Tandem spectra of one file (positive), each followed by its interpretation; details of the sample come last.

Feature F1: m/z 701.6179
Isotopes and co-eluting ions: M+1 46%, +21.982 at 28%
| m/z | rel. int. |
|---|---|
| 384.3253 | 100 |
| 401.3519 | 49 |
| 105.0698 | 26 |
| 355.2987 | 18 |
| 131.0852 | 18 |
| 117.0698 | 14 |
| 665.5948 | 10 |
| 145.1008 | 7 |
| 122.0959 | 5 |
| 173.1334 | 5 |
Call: Best ion formula, uncertain: C44H81N2O4+. Estimated probability 0.67. Retention 802 s.
Assigned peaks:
- m/z 105.0698 C8H9+
- m/z 117.0698 C9H9+
- m/z 122.0959 C8H12N+
- m/z 131.0852 C10H11+
- m/z 145.1008 C11H13+
- m/z 355.2987 C25H39O+
- m/z 384.3253 C26H42NO+
- m/z 401.3519 C26H45N2O+
- m/z 665.5948 C44H77N2O2+ loss of 2 H2O
Ranked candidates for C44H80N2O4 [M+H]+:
- CCCCCCC(O)CCCCCCCCCCC(=O)NCc1cccc(CNC(=O)CCCCCCCCCCC(O)CCCCCC)c1, p=47%
- something else, p=53%

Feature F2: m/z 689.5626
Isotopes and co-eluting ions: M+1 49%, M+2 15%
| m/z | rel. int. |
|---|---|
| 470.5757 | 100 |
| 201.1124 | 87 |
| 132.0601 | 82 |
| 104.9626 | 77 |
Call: The ion is C45H78KO2+. This ion alone may not settle the call. Some main peaks are unassigned, so the spectrum may be mixed. Retention 804 s.

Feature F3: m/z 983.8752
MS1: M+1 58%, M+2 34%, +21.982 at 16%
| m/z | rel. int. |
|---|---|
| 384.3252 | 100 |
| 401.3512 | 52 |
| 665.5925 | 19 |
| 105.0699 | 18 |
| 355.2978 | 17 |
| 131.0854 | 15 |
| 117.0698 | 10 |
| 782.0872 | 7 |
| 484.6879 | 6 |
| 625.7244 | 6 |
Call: Low-mass fragments fit 131.0854 C10H11+, 117.0698 C9H9+, 105.0699 C8H9+. Retention 804 s.

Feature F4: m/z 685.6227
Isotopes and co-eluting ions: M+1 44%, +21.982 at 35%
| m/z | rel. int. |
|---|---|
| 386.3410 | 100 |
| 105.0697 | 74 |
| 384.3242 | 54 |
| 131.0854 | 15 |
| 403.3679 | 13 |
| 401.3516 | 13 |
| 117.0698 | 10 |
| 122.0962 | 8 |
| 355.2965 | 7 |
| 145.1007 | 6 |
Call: Best ion formula, uncertain: C44H81N2O3+. Estimated probability 0.67. Retention 805 s.
Assigned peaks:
- m/z 105.0697 C8H9+
- m/z 117.0698 C9H9+
- m/z 122.0962 C8H12N+
- m/z 131.0854 C10H11+
- m/z 145.1007 C11H13+
- m/z 384.3242 C26H42NO+
- m/z 386.3410 C26H44NO+
- m/z 401.3516 C26H45N2O+
- m/z 403.3679 C26H47N2O+
Ranked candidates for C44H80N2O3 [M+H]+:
- CCCCCCCCCCCCCCCCCC(=O)NCc1cccc(CNC(=O)CCCCCCCCCCC(O)CCCCCC)c1, p=15%
- CCCCCCCCCCCCCCCCCC(=O)NCc1ccc(CNC(=O)CCCCCCCCCCC(O)CCCCCC)cc1 (in silico), p=4%
- something else, p=81%

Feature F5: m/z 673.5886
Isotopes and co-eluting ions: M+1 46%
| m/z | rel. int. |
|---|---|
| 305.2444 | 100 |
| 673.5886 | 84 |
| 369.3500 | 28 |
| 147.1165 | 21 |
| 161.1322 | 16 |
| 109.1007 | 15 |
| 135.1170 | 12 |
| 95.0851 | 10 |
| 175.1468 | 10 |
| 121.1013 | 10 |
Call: Likely formula C45H78O2 ([M+Na]+, ion C45H78NaO2+). Likely class: Steroids and steroid derivatives. Estimated probability 0.78. Retention 805 s.
Assigned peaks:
- m/z 95.0851 C7H11+
- m/z 109.1007 C8H13+
- m/z 121.1013 C9H13+
- m/z 135.1170 C10H15+
- m/z 147.1165 C11H15+
- m/z 161.1322 C12H17+
- m/z 305.2444 C18H34NaO2+
- m/z 673.5886 precursor

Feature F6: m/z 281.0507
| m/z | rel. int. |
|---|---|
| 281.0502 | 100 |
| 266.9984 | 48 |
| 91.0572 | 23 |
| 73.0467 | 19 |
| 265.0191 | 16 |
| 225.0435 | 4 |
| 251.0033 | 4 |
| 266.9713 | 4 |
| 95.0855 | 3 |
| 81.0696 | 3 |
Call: Reads as siloxane background ion. Estimated probability 0.95. Retention 805 s.

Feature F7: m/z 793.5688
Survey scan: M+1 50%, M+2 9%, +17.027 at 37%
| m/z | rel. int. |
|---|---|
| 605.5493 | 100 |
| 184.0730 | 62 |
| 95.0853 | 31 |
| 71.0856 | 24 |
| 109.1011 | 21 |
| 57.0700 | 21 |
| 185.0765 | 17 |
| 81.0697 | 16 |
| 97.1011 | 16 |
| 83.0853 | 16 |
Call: Low-mass fragments fit 109.1011 C8H13+, 97.1011 C7H13+, 95.0853 C7H11+, 83.0853 C6H11+, 81.0697 C6H9+, 71.0856 C5H11+, 57.0700 C4H9+. Retention 806 s.

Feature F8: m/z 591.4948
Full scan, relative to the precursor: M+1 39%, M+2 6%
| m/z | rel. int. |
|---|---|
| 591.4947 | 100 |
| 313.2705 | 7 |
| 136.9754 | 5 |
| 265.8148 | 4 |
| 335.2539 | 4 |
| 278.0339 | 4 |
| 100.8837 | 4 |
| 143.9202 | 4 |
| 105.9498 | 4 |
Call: The ion is C35H68NaO5+. This ion alone may not settle the call. Retention 806 s.

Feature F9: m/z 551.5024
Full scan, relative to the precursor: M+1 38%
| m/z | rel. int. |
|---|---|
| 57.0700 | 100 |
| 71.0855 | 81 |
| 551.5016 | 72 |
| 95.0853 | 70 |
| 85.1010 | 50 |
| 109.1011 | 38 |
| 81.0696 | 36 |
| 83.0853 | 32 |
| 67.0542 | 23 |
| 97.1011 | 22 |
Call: Best ion formula, uncertain: C35H67O4+. Retention 806 s.
Assigned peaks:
- m/z 57.0700 C4H9+
- m/z 67.0542 C5H7+
- m/z 71.0855 C5H11+
- m/z 81.0696 C6H9+
- m/z 83.0853 C6H11+
- m/z 85.1010 C6H13+
- m/z 95.0853 C7H11+
- m/z 97.1011 C7H13+
- m/z 109.1011 C8H13+
- m/z 551.5016 precursor

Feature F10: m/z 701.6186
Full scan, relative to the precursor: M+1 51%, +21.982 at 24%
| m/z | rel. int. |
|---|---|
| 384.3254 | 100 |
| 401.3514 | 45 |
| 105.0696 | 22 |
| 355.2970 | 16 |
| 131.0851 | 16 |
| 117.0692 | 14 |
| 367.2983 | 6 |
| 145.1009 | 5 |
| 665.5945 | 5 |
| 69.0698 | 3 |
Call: Best ion formula, uncertain: C44H81N2O4+. Estimated probability 0.67. Retention 809 s.
Assigned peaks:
- m/z 105.0696 C8H9+
- m/z 117.0692 C9H9+
- m/z 131.0851 C10H11+
- m/z 145.1009 C11H13+
- m/z 367.2983 C26H39O+
- m/z 384.3254 C26H42NO+
- m/z 401.3514 C26H45N2O+
- m/z 665.5945 C44H77N2O2+ loss of 2 H2O
Ranked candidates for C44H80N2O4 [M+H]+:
- CCCCCCC(O)CCCCCCCCCCC(=O)NCc1cccc(CNC(=O)CCCCCCCCCCC(O)CCCCCC)c1, p=47%
- something else, p=53%

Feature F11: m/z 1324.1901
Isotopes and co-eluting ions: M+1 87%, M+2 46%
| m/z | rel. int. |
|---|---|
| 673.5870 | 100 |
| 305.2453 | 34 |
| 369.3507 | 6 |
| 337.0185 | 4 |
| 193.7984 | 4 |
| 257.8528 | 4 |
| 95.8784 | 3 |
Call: Best ion formula, uncertain: C90H156NaO4+. This ion alone may not settle the call. Some main peaks are unassigned, so the spectrum may be mixed. Retention 809 s.

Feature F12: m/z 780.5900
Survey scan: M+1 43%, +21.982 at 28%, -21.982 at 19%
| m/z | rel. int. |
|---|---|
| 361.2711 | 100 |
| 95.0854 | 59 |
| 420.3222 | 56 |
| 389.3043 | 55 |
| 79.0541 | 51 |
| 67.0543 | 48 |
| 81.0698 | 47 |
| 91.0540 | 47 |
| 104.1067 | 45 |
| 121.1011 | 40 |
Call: Best ion formula, uncertain: C45H83NO7P+. Estimated probability 0.89. Retention 810 s.
Assigned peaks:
- m/z 67.0543 C5H7+
- m/z 79.0541 C6H7+
- m/z 81.0698 C6H9+
- m/z 91.0540 C7H7+
- m/z 95.0854 C7H11+
- m/z 104.1067 C5H14NO+
- m/z 121.1011 C9H13+
- m/z 389.3043 C25H41O3+
- m/z 420.3222 C22H47NO4P+

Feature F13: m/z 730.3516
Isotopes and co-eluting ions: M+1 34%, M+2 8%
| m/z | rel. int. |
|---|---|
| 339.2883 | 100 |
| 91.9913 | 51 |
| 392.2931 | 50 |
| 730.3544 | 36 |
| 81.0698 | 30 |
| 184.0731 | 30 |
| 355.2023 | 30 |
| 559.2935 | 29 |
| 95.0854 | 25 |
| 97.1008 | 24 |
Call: Low-mass fragments fit 97.1008 C7H13+, 95.0854 C7H11+, 81.0698 C6H9+. Retention 810 s.

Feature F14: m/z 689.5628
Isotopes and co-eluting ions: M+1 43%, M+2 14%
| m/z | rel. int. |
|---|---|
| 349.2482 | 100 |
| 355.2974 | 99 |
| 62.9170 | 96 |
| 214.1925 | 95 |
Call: Best ion formula, uncertain: C45H78KO2+. This ion alone may not settle the call. Retention 811 s.

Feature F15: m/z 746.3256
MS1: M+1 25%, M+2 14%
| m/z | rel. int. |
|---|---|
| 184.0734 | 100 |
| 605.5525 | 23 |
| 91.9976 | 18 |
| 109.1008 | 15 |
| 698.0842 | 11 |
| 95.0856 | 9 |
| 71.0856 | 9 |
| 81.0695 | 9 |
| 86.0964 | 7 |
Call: Formula candidates: C27H56NO22+ 0.38. Low-mass fragments fit 109.1008 C8H13+, 95.0856 C7H11+, 86.0964 C5H12N+, 81.0695 C6H9+, 71.0856 C5H11+. Retention 812 s.

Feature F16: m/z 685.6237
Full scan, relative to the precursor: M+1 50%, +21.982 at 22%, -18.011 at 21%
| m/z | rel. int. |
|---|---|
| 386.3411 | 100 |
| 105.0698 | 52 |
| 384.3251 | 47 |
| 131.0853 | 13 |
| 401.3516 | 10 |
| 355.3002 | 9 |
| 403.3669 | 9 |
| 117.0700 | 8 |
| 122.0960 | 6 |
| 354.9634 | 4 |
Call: Best ion formula, uncertain: C44H81N2O3+. Estimated probability 0.67. Retention 812 s.
Assigned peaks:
- m/z 105.0698 C8H9+
- m/z 117.0700 C9H9+
- m/z 122.0960 C8H12N+
- m/z 131.0853 C10H11+
- m/z 355.3002 C25H39O+
- m/z 384.3251 C26H42NO+
- m/z 386.3411 C26H44NO+
- m/z 401.3516 C26H45N2O+
- m/z 403.3669 C26H47N2O+
Ranked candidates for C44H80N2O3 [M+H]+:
- CCCCCCCCCCCCCCCCCC(=O)NCc1cccc(CNC(=O)CCCCCCCCCCC(O)CCCCCC)c1, p=15%
- CCCCCCCCCCCCCCCCCC(=O)NCc1ccc(CNC(=O)CCCCCCCCCCC(O)CCCCCC)cc1 (in silico), p=4%
- something else, p=81%

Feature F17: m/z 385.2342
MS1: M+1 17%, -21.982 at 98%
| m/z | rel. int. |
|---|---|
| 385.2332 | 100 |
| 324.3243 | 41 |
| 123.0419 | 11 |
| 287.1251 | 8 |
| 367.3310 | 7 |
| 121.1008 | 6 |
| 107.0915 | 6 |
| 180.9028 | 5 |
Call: Best ion formula, uncertain: C22H34NaO4+. Retention 812 s.

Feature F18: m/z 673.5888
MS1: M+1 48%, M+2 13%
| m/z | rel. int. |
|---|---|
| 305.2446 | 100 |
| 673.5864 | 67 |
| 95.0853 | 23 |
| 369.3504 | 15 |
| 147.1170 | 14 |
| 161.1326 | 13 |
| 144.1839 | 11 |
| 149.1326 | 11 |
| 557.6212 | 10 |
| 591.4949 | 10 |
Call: Likely formula C45H78O2 ([M+Na]+, ion C45H78NaO2+). Likely class: Steroids and steroid derivatives. Estimated probability 0.77. Retention 812 s.
Assigned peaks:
- m/z 95.0853 C7H11+
- m/z 147.1170 C11H15+
- m/z 149.1326 C11H17+
- m/z 161.1326 C12H17+
- m/z 305.2446 C18H34NaO2+
- m/z 369.3504 C27H45+
- m/z 673.5864 precursor

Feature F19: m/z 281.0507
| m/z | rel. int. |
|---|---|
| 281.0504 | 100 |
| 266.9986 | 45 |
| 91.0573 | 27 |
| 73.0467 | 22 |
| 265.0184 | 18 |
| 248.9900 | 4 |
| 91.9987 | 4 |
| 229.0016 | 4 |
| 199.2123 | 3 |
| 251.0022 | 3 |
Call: Reads as siloxane background ion. Estimated probability 0.95. Retention 813 s.

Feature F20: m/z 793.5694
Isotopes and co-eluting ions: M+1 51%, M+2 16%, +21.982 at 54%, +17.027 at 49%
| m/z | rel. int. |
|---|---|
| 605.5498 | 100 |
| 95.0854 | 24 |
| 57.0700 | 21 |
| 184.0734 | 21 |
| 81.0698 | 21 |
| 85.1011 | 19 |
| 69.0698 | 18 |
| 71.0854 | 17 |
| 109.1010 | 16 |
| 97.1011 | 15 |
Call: Low-mass fragments fit 109.1010 C8H13+, 97.1011 C7H13+, 95.0854 C7H11+, 85.1011 C6H13+, 81.0698 C6H9+, 71.0854 C5H11+, 69.0698 C5H9+, 57.0700 C4H9+. Retention 814 s.

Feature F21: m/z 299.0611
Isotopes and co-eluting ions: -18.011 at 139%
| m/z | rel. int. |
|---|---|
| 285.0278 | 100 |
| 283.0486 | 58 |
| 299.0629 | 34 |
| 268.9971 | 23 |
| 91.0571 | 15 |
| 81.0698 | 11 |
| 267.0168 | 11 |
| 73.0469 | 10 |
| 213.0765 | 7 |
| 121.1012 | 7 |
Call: Low-mass fragments fit 81.0698 C6H9+. Retention 815 s.

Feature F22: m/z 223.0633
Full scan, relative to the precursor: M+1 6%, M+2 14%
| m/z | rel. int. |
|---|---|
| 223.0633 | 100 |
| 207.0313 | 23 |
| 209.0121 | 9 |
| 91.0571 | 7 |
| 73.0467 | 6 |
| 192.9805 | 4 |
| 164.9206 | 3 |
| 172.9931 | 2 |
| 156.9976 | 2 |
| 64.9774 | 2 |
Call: Reads as siloxane background ion. Estimated probability 0.95. Retention 815 s.

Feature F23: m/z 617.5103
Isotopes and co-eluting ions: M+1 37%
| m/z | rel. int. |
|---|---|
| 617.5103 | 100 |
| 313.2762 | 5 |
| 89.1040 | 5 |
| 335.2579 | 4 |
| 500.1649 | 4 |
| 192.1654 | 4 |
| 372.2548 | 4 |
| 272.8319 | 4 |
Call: The ion is C37H70NaO5+. This ion alone may not settle the call. Retention 815 s.

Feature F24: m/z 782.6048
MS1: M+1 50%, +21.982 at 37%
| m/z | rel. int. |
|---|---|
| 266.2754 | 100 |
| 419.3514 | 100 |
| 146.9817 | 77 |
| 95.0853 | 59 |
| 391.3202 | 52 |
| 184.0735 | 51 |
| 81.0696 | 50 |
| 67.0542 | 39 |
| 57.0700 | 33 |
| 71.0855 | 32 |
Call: Best ion formula, uncertain: C45H85NO7P+. Estimated probability 0.80. Retention 817 s.
Assigned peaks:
- m/z 57.0700 C4H9+
- m/z 67.0542 C5H7+
- m/z 71.0855 C5H11+
- m/z 81.0696 C6H9+
- m/z 95.0853 C7H11+
- m/z 184.0735 C5H15NO4P+
- m/z 391.3202 C25H43O3+
- m/z 419.3514 C27H47O3+

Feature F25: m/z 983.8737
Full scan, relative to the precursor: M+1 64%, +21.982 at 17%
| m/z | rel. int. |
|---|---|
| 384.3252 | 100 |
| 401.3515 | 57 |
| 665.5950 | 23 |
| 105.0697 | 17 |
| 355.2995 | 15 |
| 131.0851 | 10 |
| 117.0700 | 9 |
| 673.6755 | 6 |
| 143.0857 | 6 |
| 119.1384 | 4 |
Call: Low-mass fragments fit 143.0857 C11H11+, 131.0851 C10H11+, 117.0700 C9H9+, 105.0697 C8H9+. Retention 818 s.

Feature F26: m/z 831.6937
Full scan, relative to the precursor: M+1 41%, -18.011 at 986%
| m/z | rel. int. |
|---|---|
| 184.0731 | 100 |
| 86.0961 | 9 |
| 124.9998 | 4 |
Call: Best ion formula, uncertain: C47H96N2O7P+. This ion alone may not settle the call. Estimated probability 0.55. Retention 819 s.
Assigned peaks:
- m/z 86.0961 C5H12N+
- m/z 184.0731 C5H15NO4P+

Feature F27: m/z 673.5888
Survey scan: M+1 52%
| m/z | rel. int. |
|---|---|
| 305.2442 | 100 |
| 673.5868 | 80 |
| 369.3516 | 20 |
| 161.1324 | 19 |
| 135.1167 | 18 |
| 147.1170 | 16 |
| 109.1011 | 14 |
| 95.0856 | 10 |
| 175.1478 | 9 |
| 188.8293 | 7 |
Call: Likely formula C45H78O2 ([M+Na]+, ion C45H78NaO2+). Estimated probability 0.79. Retention 819 s.
Assigned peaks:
- m/z 95.0856 C7H11+
- m/z 109.1011 C8H13+
- m/z 135.1167 C10H15+
- m/z 147.1170 C11H15+
- m/z 161.1324 C12H17+
- m/z 175.1478 C13H19+
- m/z 305.2442 C18H34NaO2+
- m/z 369.3516 C27H45+
- m/z 673.5868 precursor

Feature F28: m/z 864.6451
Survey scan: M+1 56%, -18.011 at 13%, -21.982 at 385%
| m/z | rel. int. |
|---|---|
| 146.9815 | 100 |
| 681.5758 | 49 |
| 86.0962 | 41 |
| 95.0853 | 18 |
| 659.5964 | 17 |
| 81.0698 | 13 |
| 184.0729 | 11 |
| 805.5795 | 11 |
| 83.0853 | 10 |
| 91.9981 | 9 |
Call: Best ion formula, uncertain: C48H92NNaO8P+. Estimated probability 0.66. Retention 820 s.
Assigned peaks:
- m/z 81.0698 C6H9+
- m/z 83.0853 C6H11+
- m/z 86.0962 C5H12N+
- m/z 91.9981 CH2NO4+
- m/z 95.0853 C7H11+
- m/z 146.9815 C2H5NaO4P+

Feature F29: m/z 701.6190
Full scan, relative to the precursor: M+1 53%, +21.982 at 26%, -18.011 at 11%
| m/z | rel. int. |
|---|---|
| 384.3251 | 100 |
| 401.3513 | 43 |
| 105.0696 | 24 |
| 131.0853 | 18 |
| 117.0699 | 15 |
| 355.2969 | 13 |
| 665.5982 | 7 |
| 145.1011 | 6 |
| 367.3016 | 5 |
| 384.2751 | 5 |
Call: Best ion formula, uncertain: C44H81N2O4+. Estimated probability 0.67. Retention 823 s.
Assigned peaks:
- m/z 105.0696 C8H9+
- m/z 117.0699 C9H9+
- m/z 131.0853 C10H11+
- m/z 145.1011 C11H13+
- m/z 384.3251 C26H42NO+
- m/z 401.3513 C26H45N2O+
- m/z 665.5982 C44H77N2O2+ loss of 2 H2O
Ranked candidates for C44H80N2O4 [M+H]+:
- CCCCCCC(O)CCCCCCCCCCC(=O)NCc1cccc(CNC(=O)CCCCCCCCCCC(O)CCCCCC)c1, p=47%
- something else, p=53%

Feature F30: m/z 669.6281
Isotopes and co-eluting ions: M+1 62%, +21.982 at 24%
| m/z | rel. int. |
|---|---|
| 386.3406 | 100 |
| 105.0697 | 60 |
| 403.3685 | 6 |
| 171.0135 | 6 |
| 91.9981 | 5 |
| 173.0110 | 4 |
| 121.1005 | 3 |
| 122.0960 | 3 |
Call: Tentatively CCCCCCCCCCCCCCCCCC(=O)NCc1cccc(CNC(=O)CCCCCCCCCCCCCCCCC)c1 or a related isomer (C44H80N2O2, [M+H]+). Estimated probability 0.60. Retention 824 s.
Assigned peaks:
- m/z 105.0697 C8H9+
- m/z 386.3406 C26H44NO+
- m/z 403.3685 C26H47N2O+
Ranked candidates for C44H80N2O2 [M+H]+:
- CCCCCCCCCCCCCCCCCC(=O)NCc1cccc(CNC(=O)CCCCCCCCCCCCCCCCC)c1, p=60%
- something else, p=40%

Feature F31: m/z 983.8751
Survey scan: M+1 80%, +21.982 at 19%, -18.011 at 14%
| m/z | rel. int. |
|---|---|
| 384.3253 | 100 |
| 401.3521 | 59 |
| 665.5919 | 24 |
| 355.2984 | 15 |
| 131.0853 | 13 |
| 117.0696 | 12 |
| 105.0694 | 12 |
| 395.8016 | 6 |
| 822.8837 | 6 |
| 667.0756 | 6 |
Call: Low-mass fragments fit 131.0853 C10H11+, 117.0696 C9H9+, 105.0694 C8H9+. Retention 824 s.

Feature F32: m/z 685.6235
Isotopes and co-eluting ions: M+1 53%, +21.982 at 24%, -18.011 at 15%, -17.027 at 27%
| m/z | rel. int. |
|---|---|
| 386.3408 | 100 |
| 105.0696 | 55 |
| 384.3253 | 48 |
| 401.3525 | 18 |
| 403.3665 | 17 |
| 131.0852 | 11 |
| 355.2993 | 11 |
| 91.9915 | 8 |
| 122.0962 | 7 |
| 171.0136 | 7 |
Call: Best ion formula, uncertain: C44H81N2O3+. Estimated probability 0.67. Retention 825 s.
Assigned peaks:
- m/z 105.0696 C8H9+
- m/z 122.0962 C8H12N+
- m/z 131.0852 C10H11+
- m/z 355.2993 C25H39O+
- m/z 384.3253 C26H42NO+
- m/z 386.3408 C26H44NO+
- m/z 401.3525 C26H45N2O+
- m/z 403.3665 C26H47N2O+
Ranked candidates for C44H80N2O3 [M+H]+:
- CCCCCCCCCCCCCCCCCC(=O)NCc1cccc(CNC(=O)CCCCCCCCCCC(O)CCCCCC)c1, p=15%
- CCCCCCCCCCCCCCCCCC(=O)NCc1ccc(CNC(=O)CCCCCCCCCCC(O)CCCCCC)cc1 (in silico), p=4%
- something else, p=81%

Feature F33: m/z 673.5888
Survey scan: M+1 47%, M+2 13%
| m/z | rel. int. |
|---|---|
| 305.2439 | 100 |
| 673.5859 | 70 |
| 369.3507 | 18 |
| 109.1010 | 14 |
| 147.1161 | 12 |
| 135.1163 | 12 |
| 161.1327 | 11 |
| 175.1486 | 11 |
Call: Likely formula C45H78O2 ([M+Na]+, ion C45H78NaO2+). Estimated probability 0.81. Retention 826 s.
Assigned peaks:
- m/z 109.1010 C8H13+
- m/z 135.1163 C10H15+
- m/z 147.1161 C11H15+
- m/z 161.1327 C12H17+
- m/z 175.1486 C13H19+
- m/z 305.2439 C18H34NaO2+
- m/z 369.3507 C27H45+
- m/z 673.5859 precursor

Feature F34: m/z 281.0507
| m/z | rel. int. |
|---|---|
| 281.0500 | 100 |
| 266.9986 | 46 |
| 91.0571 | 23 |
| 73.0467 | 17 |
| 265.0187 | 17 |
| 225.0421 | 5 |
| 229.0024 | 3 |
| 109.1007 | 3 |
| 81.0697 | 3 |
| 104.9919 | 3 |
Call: Reads as siloxane background ion. Estimated probability 0.95. Retention 826 s.

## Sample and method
Organism: Homo sapiens
Mass spectrometer: Thermo Q Exactive Orbitrap
Run details: strain: A549; method: reversed phase C18, positive mode; treatment: 13C3 serine tracer; time: 24 hours; material: lung cancer cells; genotype: wild type
Project: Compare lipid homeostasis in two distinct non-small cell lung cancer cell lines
